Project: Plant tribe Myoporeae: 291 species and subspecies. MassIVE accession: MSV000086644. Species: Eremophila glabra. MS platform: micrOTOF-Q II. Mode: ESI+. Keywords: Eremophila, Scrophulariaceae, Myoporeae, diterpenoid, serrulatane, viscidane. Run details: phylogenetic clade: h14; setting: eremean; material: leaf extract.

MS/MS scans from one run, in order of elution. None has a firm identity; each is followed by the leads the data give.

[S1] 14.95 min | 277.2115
67.054=16 (C5H7+); 69.072=13; 71.055=4; 77.038=17; 79.054=75 (C6H7+); 80.061=6; 81.071=29 (C6H9+); 83.050=4 (C5H7O+); 83.087=7 (C6H11+); 91.056=23 (C7H7+);
93.070=100 (C7H9+); 94.080=6; 95.085=16 (C7H11+); 97.107=4; 105.074=9; 107.085=43 (C8H11+); 109.099=10; 119.084=5; 121.101=29 (C9H13+); 123.116=4;
135.087=5; 135.119=23; 136.153=4; 147.115=5; 149.134=7; 150.132=4
What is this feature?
Best ion formula, uncertain: C16H30NaO2+. A better scan would help confirm this. Confidence 0.62.

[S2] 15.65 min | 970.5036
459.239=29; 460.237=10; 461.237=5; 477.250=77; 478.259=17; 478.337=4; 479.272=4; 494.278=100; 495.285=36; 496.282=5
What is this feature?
Ion C52H76NO16+, likely [2M+NH4]+ of C26H36O8; structure open. This ion alone may not settle the call. Confidence 0.79.

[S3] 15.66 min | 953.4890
247.092=3; 339.206=3; 357.204=8 (C22H29O4+); 399.216=10 (C24H31O5+); 400.228=3; 417.225=9; 418.219=2; 459.240=100; 460.238=25; 461.247=4;
477.248=80; 478.248=25; 479.259=5
Annotation?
Best ion formula, uncertain: C52H73O16+. Confidence 0.79.

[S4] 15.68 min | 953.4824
339.191=3; 357.204=5 (C22H29O4+); 399.213=11; 400.219=4; 417.224=8; 459.240=100; 460.241=35; 460.384=2; 461.243=8; 477.248=89;
478.253=21; 479.257=4
Which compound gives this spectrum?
Best ion formula, uncertain: C52H73O16+. Confidence 0.79.

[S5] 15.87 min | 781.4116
95.086=21 (C7H11+); 205.086=18 (C12H13O3+); 215.070=5 (C13H11O3+); 229.074=4; 231.100=7 (C14H15O3+); 240.106=5; 243.105=5 (C8H19O8+); 257.120=42 (C9H21O8+); 258.125=11; 258.199=4;
295.168=9 (C20H23O2+); 299.127=43 (C18H19O4+); 300.137=7; 313.179=51 (C20H25O3+); 314.183=6; 317.136=7 (C18H21O5+); 331.193=28 (C20H27O4+); 332.202=6; 355.190=33 (C22H27O4+); 356.192=6;
373.202=100 (C22H29O5+); 374.201=16; 375.230=5 (C26H31O2+); 391.212=70 (C22H31O6+); 392.220=11; 393.226=4; 745.383=5; 764.396=5
Identity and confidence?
Best ion formula, uncertain: C44H61O12+. Confidence 0.82.

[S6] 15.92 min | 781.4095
95.086=38 (C7H11+); 205.090=19; 215.068=8 (C13H11O3+); 231.105=10; 243.101=5 (C15H15O3+); 245.117=5 (C15H17O3+); 257.119=41 (C16H17O3+); 258.121=6; 295.169=8 (C20H23O2+); 295.209=6 (C14H31O6+);
299.130=38; 300.133=9; 313.182=48 (C20H25O3+); 314.189=12; 317.140=11; 331.195=25; 332.192=7; 355.191=31 (C22H27O4+); 356.195=4; 356.240=5;
373.202=100 (C22H29O5+); 374.207=32; 375.216=5 (C22H31O5+); 391.213=64 (C22H31O6+); 392.214=19; 668.380=3; 685.368=3; 763.367=4
What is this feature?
Best ion formula, uncertain: C44H61O12+. Confidence 0.82.

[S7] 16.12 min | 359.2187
69.071=12 (C5H9+); 81.072=15; 95.085=23 (C7H11+); 109.101=18 (C8H13+); 123.120=10; 137.063=10; 143.083=17; 157.066=28 (C11H9O+); 159.082=37 (C11H11O+); 163.075=10 (C10H11O2+);
171.081=22 (C12H11O+); 175.073=10 (C11H11O2+); 177.092=100 (C11H13O2+); 178.096=17; 187.077=20 (C12H11O2+); 189.092=34 (C12H13O2+); 191.107=30 (C12H15O2+); 197.095=15 (C14H13O+); 201.093=11 (C13H13O2+); 203.105=14 (C13H15O2+);
211.110=9 (C15H15O+); 215.105=31 (C14H15O2+); 217.120=21 (C14H17O2+); 225.125=15 (C16H17O+); 229.123=49 (C15H17O2+); 230.139=11; 243.140=10 (C16H19O2+); 299.204=30 (C20H27O2+ loss of C2H4O2)
Annotation?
Best ion formula, uncertain: C22H31O4+. Confidence 0.78.

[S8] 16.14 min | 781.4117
95.086=23 (C7H11+); 205.084=22 (C12H13O3+); 215.072=4 (C13H11O3+); 231.102=11 (C14H15O3+); 243.100=7 (C15H15O3+); 245.118=9 (C15H17O3+); 257.116=34 (C16H17O3+); 258.126=8; 295.168=7 (C20H23O2+); 297.182=4 (C20H25O2+);
299.128=36 (C18H19O4+); 300.131=8; 313.185=52 (C13H29O8+); 314.185=9; 317.145=14 (C11H25O10+); 331.193=20 (C20H27O4+); 332.190=5; 355.188=26 (C22H27O4+); 355.281=4; 356.191=4;
356.230=7; 357.208=5; 373.202=100; 374.208=24; 375.213=8; 391.213=86 (C22H31O6+); 392.210=16; 393.210=6
What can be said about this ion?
Best ion formula, uncertain: C44H61O12+. Confidence 0.82.

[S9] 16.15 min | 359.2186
69.069=16 (C5H9+); 95.086=21 (C7H11+); 109.099=22; 123.119=14; 131.082=7; 137.057=13; 157.065=11 (C11H9O+); 159.082=16 (C11H11O+); 163.076=12 (C10H11O2+); 171.082=15;
175.080=7; 177.090=100 (C11H13O2+); 178.094=20; 185.097=8 (C13H13O+); 189.091=22 (C12H13O2+); 191.108=29 (C12H15O2+); 192.106=7; 197.095=10 (C14H13O+); 201.088=11; 203.109=6;
213.129=11 (C15H17O+); 215.107=20 (C14H15O2+); 217.121=17 (C14H17O2+); 225.130=9; 229.125=32; 243.145=14; 257.152=7 (C17H21O2+); 299.201=22 (C20H27O2+ loss of C2H4O2)
Annotation?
Best ion formula, uncertain: C22H31O4+. Confidence 0.78.

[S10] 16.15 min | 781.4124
95.085=18 (C7H11+); 205.088=9; 206.094=3; 215.071=4; 231.101=7 (C14H15O3+); 232.103=4; 243.097=4; 245.117=4; 257.117=38 (C16H17O3+); 258.125=9;
295.177=6 (C13H27O7+); 299.128=34 (C18H19O4+); 300.130=8; 301.133=3; 313.181=38 (C20H25O3+); 313.273=3; 314.188=16; 317.135=7; 331.191=17 (C20H27O4+); 332.188=7;
355.197=20 (C15H31O9+); 356.193=9; 373.201=100 (C22H29O5+); 374.201=22; 375.207=4; 391.213=62 (C22H31O6+); 392.213=15; 685.376=3
What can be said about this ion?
Best ion formula, uncertain: C44H61O12+. Confidence 0.82.

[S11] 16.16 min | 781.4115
95.086=32 (C7H11+); 203.073=3; 205.087=17 (C12H13O3+); 215.075=5 (C6H15O8+); 231.107=10; 243.145=3; 257.118=35 (C16H17O3+); 258.120=9; 295.176=3; 299.130=40;
300.132=8; 313.179=43 (C20H25O3+); 314.182=11; 317.139=6 (C18H21O5+); 331.196=19; 332.187=3; 355.190=30 (C22H27O4+); 356.193=7; 373.202=100; 374.208=23;
375.205=4; 391.214=73 (C22H31O6+); 392.215=17; 393.213=3; 433.241=4; 667.363=5; 745.400=3; 763.363=3
Which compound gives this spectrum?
Best ion formula, uncertain: C44H61O12+. Confidence 0.82.

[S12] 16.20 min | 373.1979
67.057=6; 81.068=11 (C6H9+); 109.102=59 (C8H13+); 110.104=7; 171.078=22; 177.057=8; 177.090=6 (C11H13O2+); 187.075=13 (C12H11O2+); 189.105=6; 205.091=20;
213.129=7 (C15H17O+); 213.165=7 (C16H21+); 215.095=9; 217.082=9; 226.101=6; 229.088=8 (C14H13O3+); 239.108=41 (C16H15O2+); 240.103=11; 243.106=9; 249.165=6 (C19H21+);
257.116=100 (C16H17O3+); 258.120=15; 267.169=8; 295.177=22; 299.131=34; 300.134=12; 313.180=46 (C20H25O3+ loss of C2H4O2); 314.184=16
What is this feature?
Best ion formula, uncertain: C22H29O5+. Confidence 0.82.

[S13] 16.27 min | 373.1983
67.057=8; 69.070=4 (C5H9+); 81.067=6; 83.086=6 (C6H11+); 109.101=100 (C8H13+); 110.105=6; 121.103=3; 187.071=4; 197.102=4; 201.089=3;
203.070=5 (C12H11O3+); 205.087=28 (C12H13O3+); 206.095=4; 211.119=4; 217.086=14 (C13H13O3+); 228.076=4; 229.085=13 (C14H13O3+); 232.101=3; 239.104=10 (C16H15O2+); 243.100=14 (C15H15O3+);
244.112=3; 257.120=18 (C16H17O3+); 258.127=5; 267.170=4; 295.159=5; 299.134=5; 313.181=69 (C20H25O3+ loss of C2H4O2); 314.184=19
What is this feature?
Best ion formula, uncertain: C22H29O5+. A better scan would help confirm this. Confidence 0.80.

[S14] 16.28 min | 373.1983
67.054=10 (C5H7+); 81.071=4; 83.086=2; 95.091=2; 107.090=2; 109.102=100 (C8H13+); 110.104=10; 159.083=3; 187.081=3; 201.087=5;
203.073=4; 205.088=26 (C12H13O3+); 206.091=3; 215.065=4; 217.088=6 (C13H13O3+); 227.141=2; 228.080=2; 229.085=11 (C14H13O3+); 230.092=4; 231.100=4;
239.107=6 (C16H15O2+); 243.102=9 (C15H15O3+); 257.118=9 (C16H17O3+); 258.117=3; 285.180=3; 295.171=3; 313.180=46 (C20H25O3+ loss of C2H4O2); 314.186=11
Best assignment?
Best ion formula, uncertain: C22H29O5+. A better scan would help confirm this. Confidence 0.80.

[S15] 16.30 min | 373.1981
67.055=7 (C5H7+); 81.070=3; 83.085=2; 109.101=100 (C8H13+); 110.106=9; 187.074=2; 203.072=2; 205.086=28 (C12H13O3+); 206.091=4; 217.086=3;
229.084=6 (C14H13O3+); 231.100=2; 243.104=6 (C15H15O3+); 257.116=4; 285.185=3; 313.182=28 (C20H25O3+ loss of C2H4O2); 314.183=7
What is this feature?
Best ion formula, uncertain: C22H29O5+. A better scan would help confirm this. Confidence 0.80.

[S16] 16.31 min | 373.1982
67.055=10 (C5H7+); 69.069=2; 81.069=3; 83.085=2; 109.101=100 (C8H13+); 110.104=8; 159.082=2; 177.054=2; 187.074=3; 201.091=2;
203.070=3; 205.087=24 (C12H13O3+); 206.088=3; 217.088=3; 229.086=7 (C14H13O3+); 231.102=2; 243.102=4 (C15H15O3+); 257.123=2; 285.186=2; 313.181=26 (C20H25O3+ loss of C2H4O2);
314.184=7
What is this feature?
Best ion formula, uncertain: C22H29O5+. A better scan would help confirm this. Confidence 0.79.

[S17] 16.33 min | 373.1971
67.055=9 (C5H7+); 81.069=4; 109.102=100 (C8H13+); 110.104=10; 187.074=3; 201.090=2; 203.071=3; 205.086=28 (C12H13O3+); 206.091=3; 217.085=4 (C13H13O3+);
229.086=7 (C14H13O3+); 243.101=3; 285.184=2; 313.179=27 (C20H25O3+ loss of C2H4O2); 314.183=8
Annotation?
Best ion formula, uncertain: C22H29O5+. A better scan would help confirm this. Confidence 0.77.

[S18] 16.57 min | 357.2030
69.069=5 (C5H9+); 83.085=3; 109.101=7 (C8H13+); 111.117=3; 147.084=7; 161.096=30 (C11H13O+); 162.102=3; 171.081=3; 187.075=12 (C12H11O2+); 189.051=4;
191.073=27; 192.078=3; 192.127=3; 205.086=100 (C12H13O3+); 206.090=11; 211.130=2; 229.120=2; 231.103=8 (C14H15O3+); 241.125=2; 259.143=3;
267.209=2; 271.201=2; 295.182=4; 297.178=7; 313.283=3; 315.193=3
What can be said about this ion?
Best ion formula, uncertain: C22H29O4+. Confidence 0.51.

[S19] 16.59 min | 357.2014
69.070=6 (C5H9+); 95.082=2; 109.100=7 (C8H13+); 147.079=8 (C10H11O+); 161.097=39 (C11H13O+); 162.099=4; 177.054=2; 187.074=10 (C12H11O2+); 188.078=3; 191.070=30 (C11H11O3+);
203.079=3; 205.087=100 (C12H13O3+); 206.089=10; 217.084=4 (C13H13O3+); 231.097=4; 241.126=2; 247.098=4; 259.131=4; 271.206=5 (C19H27O+ loss of C3H2O3); 297.187=7 (C20H25O2+ loss of C2H4O2);
315.201=4
What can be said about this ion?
Best ion formula, uncertain: C22H29O4+. Confidence 0.51.
